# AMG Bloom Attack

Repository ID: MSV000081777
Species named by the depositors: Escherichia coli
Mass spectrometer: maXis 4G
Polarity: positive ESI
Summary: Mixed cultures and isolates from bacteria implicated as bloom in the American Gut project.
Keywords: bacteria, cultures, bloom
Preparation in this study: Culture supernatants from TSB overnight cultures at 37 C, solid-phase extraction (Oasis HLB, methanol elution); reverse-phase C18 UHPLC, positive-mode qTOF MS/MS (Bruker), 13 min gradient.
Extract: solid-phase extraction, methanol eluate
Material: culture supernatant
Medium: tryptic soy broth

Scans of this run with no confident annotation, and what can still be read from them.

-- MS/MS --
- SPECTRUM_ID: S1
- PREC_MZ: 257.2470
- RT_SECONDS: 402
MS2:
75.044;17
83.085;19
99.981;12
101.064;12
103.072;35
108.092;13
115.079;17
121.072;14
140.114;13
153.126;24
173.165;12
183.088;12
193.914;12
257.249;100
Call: Small ions: 83.085 C6H11+, 75.044 C3H7O2+. Formula: undetermined. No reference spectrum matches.

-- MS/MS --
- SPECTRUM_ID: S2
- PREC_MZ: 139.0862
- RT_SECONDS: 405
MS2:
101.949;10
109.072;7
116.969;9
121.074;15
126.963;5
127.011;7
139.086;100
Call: Ion formula probably C7H11N2O+.

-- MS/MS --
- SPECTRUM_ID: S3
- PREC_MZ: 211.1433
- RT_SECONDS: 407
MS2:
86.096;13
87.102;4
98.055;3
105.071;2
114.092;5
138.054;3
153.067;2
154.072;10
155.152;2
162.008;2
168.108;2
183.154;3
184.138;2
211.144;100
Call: Tentatively Cyclo(proline-leucine), CC(C)CC1NC(=O)C2CCCN2C1=O or a related isomer (C11H18N2O2, [M+H]+). Likely class: Carboxylic acids and derivatives.
Structure candidates for C11H18N2O2 [M+H]+, most likely first: Cyclo(proline-leucine), CC(C)CC1NC(=O)C2CCCN2C1=O, p=0.57; CCCCC1NC(=O)C2CCCN2C1=O, p=0.05; not listed, p=0.38
Peak assignments: 211.144 = C11H19N2O2+ (precursor); 155.152 = C9H19N2+; 153.067 = C7H9N2O2+; 138.054 = C7H8NO2+; 86.096 = C5H12N+

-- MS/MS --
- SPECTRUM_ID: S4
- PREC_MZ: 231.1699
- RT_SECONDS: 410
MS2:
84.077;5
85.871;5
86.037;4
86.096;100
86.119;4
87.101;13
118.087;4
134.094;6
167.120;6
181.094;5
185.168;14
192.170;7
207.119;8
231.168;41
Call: C11H23N2O3+; most likely C11H22N2O3 as [M+H]+. No structure assigned. Likely class: Carboxylic acids and derivatives. A better scan would help confirm this.
Structure candidates for C11H22N2O3 [M+H]+, most likely first: CCCCNCC(=O)NC(C(=O)O)C(C)C, p=0.30; Leucylvaline, CC(C)CC(N)C(=O)NC(C(=O)O)C(C)C, p=0.11; H-Ile-Val-OH, CCC(C)C(N)C(=O)NC(C(=O)O)C(C)C, p=0.06; Valylleucine, CC(C)CC(NC(=O)C(N)C(C)C)C(=O)O, p=0.04; not listed, p=0.49
Peak assignments: 231.168 = C11H23N2O3+ (precursor); 134.094 = C9H12N+; 86.096 = C5H12N+

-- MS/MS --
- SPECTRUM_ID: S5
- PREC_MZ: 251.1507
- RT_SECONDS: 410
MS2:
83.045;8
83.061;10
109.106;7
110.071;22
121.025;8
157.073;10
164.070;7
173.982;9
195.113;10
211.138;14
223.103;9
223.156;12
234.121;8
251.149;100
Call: C12H19N4O2+; most likely C12H18N4O2 as [M+H]+. No structure assigned. Likely class: Carboxylic acids and derivatives. A better scan would help confirm this.
Structure candidates for C12H18N4O2 [M+H]+, most likely first: Cyclo(histidyl-leucyl), CC(C)CC1NC(=O)C(Cc2cnc[nH]2)NC1=O, p=0.08; 3-tert-butyl-6-(1H-imidazol-5-ylmethyl)piperazine-2,5-dione, CC(C)(C)C1NC(=O)C(Cc2cnc[nH]2)NC1=O, p=0.03; CCC(C)C1NC(=O)C(Cc2cnc[nH]2)NC1=O (in silico), p=0.03; not listed, p=0.86
Peak assignments: 251.149 = C12H19N4O2+ (precursor); 234.121 = C12H16N3O2+; 195.113 = C10H15N2O2+; 164.070 = C9H10NO2+; 157.073 = C10H9N2+; 110.071 = C5H8N3+; 83.061 = C4H7N2+

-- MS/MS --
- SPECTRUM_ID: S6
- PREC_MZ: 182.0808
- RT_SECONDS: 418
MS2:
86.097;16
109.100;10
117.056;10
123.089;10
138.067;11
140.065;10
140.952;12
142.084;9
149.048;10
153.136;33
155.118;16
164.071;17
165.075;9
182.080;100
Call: Ion formula probably C9H12NO3+. A better scan would help confirm this.

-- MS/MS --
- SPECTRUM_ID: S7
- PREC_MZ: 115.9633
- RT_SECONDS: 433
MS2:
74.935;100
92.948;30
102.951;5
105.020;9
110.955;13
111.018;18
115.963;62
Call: Reads as inorganic or metal-containing ion. A better scan would help confirm this.

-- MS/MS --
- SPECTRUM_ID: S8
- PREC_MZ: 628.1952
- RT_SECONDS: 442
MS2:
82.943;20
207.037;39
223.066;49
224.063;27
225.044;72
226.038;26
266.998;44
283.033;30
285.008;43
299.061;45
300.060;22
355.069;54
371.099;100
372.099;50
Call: Reads as siloxane background ion. A better scan would help confirm this.

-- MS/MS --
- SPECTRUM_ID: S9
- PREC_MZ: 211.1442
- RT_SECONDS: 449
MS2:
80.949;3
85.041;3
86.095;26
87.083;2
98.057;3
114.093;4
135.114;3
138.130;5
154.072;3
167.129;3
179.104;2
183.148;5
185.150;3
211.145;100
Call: C11H19N2O2+; most likely C11H18N2O2 as [M+H]+. No structure assigned. Likely class: Carboxylic acids and derivatives.
Structure candidates for C11H18N2O2 [M+H]+, most likely first: Cyclo(proline-leucine), CC(C)CC1NC(=O)C2CCCN2C1=O, p=0.29; CCCCC1NC(=O)C2CCCN2C1=O, p=0.04; not listed, p=0.67
Peak assignments: 211.145 = C11H19N2O2+ (precursor); 183.148 = C10H19N2O+; 135.114 = C10H15+; 86.095 = C5H12N+

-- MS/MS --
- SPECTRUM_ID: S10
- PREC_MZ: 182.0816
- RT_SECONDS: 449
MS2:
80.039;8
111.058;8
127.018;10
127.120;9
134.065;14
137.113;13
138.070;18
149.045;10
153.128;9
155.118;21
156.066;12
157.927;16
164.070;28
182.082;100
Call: Mass differences fit H2O to 164.070. Formula: undetermined. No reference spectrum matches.

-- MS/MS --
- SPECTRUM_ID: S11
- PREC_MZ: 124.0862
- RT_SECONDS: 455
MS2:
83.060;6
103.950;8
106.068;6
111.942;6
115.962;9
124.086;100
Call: Composition C6H10N3+; not identified further. A better scan would help confirm this.

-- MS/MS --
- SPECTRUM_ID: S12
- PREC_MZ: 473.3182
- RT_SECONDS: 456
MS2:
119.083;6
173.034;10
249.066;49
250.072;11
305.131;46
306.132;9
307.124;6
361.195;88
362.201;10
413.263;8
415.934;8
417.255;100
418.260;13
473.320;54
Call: C29H46O3P+; most likely C29H45O3P as [M+H]+. No structure assigned. Likely class: Benzene and substituted derivatives.
Structure candidates for C29H45O3P [M+H]+, most likely first: CC(C)(C)c1ccc(OP(C)(=O)Oc2ccc(C(C)(C)C)cc2C(C)(C)C)c(C(C)(C)C)c1, p=0.25; bis(2,4-ditert-butylphenyl) methyl phosphite, COP(Oc1ccc(C(C)(C)C)cc1C(C)(C)C)Oc1ccc(C(C)(C)C)cc1C(C)(C)C, p=0.14; Cc1cc(C(C)(C)C)c(OP(O)Oc2ccc(C(C)(C)C)cc2C(C)(C)C)c(C(C)(C)C)c1, p=0.11; not listed, p=0.50
Peak assignments: 473.320 = C29H46O3P+ (precursor); 417.255 = C25H38O3P+; 305.131 = C17H22O3P+; 173.034 = C7H10O3P+

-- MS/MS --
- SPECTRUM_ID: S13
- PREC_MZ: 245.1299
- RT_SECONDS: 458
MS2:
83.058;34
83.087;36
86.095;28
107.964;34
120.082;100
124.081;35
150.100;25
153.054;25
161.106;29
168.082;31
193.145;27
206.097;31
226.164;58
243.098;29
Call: Ion formula probably C14H17N2O2+.

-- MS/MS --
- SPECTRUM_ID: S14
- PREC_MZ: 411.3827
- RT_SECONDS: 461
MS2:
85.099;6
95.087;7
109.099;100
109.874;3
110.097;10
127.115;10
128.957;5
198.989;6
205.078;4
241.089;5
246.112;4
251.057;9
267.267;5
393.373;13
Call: Composition C26H51O3+; not identified further. A better scan would help confirm this. Some main peaks are unassigned, so the spectrum may be mixed.

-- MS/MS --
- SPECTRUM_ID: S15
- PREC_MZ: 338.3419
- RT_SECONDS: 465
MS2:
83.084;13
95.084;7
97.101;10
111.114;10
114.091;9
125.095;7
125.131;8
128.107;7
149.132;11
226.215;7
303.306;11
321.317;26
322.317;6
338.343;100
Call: A weak lead: FA 22:1 amide, C22H43NO, [M+H]+.
Peak assignments: 338.343 = C22H44NO+ (precursor); 226.215 = C14H28NO+; 149.132 = C11H17+; 128.107 = C7H14NO+; 125.131 = C9H17+; 125.095 = C8H13O+; 114.091 = C6H12NO+; 97.101 = C7H13+; 95.084 = C7H11+; 83.084 = C6H11+

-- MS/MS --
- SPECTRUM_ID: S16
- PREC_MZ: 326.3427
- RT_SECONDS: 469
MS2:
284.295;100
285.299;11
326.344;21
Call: C21H44NO+; most likely C21H43NO as [M+H]+. No structure assigned.
Structure candidates for C21H43NO [M+H]+, most likely first: N-propan-2-yloctadecanamide, CCCCCCCCCCCCCCCCCC(=O)NC(C)C, p=0.22; not listed, p=0.78
Peak assignments: 284.295 = C18H38NO+

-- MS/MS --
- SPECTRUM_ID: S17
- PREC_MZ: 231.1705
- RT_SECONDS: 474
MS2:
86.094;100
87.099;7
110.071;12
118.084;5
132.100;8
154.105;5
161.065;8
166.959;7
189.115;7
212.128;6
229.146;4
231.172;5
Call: C11H23N2O3+; most likely C11H22N2O3 as [M+H]+. No structure assigned. Some main peaks are unassigned, so the spectrum may be mixed.

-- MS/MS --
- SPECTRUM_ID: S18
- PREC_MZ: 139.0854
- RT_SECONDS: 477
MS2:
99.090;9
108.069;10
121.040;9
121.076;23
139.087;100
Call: C7H11N2O+; most likely C7H10N2O as [M+H]+. No structure assigned. A better scan would help confirm this.
Structure candidates for C7H10N2O [M+H]+, most likely first: (5-cyclopropyl-1H-imidazol-2-yl)methanol, OCc1ncc(C2CC2)[nH]1, p=0.08; (2-cyclopropyl-1H-imidazol-5-yl)methanol, OCc1cnc(C2CC2)[nH]1, p=0.04; (4-amino-5-methyl-3-pyridinyl)methanol, Cc1cncc(CO)c1N, p=0.04; not listed, p=0.84
Peak assignments: 139.087 = C7H11N2O+ (precursor); 121.076 = C7H9N2+

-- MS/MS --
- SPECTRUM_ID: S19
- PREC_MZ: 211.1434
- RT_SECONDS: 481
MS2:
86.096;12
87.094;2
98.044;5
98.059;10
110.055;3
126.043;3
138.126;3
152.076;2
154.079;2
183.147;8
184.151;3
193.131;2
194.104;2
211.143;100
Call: Ion formula probably C11H19N2O2+. Likely class: Carboxylic acids and derivatives.
Structure candidates for C11H18N2O2 [M+H]+, most likely first: CCCCC1NC(=O)C2CCCN2C1=O, p=0.07; Cyclo(proline-leucine), CC(C)CC1NC(=O)C2CCCN2C1=O, p=0.07; not listed, p=0.86
Peak assignments: 211.143 = C11H19N2O2+ (precursor); 193.131 = C11H17N2O+; 183.147 = C10H19N2O+; 138.126 = C9H16N+; 98.059 = C5H8NO+; 86.096 = C5H12N+

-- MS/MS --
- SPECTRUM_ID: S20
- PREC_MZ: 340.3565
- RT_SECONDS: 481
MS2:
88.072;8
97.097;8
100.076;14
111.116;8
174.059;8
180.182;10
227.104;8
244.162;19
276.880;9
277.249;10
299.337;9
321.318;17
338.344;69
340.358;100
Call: Ion formula probably C22H46NO+. A better scan would help confirm this.

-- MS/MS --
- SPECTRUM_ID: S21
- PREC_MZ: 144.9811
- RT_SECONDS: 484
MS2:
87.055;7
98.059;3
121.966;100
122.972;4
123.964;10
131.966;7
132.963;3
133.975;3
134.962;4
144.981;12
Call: Reads as inorganic or metal-containing ion.

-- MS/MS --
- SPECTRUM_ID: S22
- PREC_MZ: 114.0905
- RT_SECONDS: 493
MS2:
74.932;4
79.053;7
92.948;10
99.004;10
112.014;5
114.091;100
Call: Ion formula probably C6H12NO+. A better scan would help confirm this.

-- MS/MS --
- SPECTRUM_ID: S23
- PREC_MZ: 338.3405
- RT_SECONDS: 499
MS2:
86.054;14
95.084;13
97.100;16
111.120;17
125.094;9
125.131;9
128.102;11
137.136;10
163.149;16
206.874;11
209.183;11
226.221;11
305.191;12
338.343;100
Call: Ion formula probably C22H44NO+. A better scan would help confirm this.

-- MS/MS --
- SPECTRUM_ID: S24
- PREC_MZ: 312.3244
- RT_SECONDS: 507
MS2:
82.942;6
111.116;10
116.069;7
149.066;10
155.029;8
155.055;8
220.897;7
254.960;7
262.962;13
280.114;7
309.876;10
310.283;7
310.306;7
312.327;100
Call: Ion formula probably C20H42NO+. A better scan would help confirm this.

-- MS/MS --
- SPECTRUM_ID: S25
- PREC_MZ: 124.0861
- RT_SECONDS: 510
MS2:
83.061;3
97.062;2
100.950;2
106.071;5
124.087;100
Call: Composition C6H10N3+; not identified further. A better scan would help confirm this.

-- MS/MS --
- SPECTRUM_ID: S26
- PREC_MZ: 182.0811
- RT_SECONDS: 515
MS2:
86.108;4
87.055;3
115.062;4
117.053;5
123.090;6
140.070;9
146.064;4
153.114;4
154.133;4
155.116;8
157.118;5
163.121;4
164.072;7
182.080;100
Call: Ion formula probably C9H12NO3+.

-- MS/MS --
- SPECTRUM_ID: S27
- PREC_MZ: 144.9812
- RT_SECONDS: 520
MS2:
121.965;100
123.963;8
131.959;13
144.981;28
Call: Reads as inorganic or metal-containing ion.

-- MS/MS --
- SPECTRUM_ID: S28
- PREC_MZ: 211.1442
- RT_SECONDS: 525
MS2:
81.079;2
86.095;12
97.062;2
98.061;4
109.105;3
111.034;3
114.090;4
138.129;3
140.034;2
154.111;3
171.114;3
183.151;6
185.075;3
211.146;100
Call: Small ions: 86.095 C5H12N+. Formula: undetermined. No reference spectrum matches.

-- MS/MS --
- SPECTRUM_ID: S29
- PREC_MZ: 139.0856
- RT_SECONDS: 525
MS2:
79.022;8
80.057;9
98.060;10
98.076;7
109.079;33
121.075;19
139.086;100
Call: Composition C7H11N2O+; not identified further. A better scan would help confirm this.
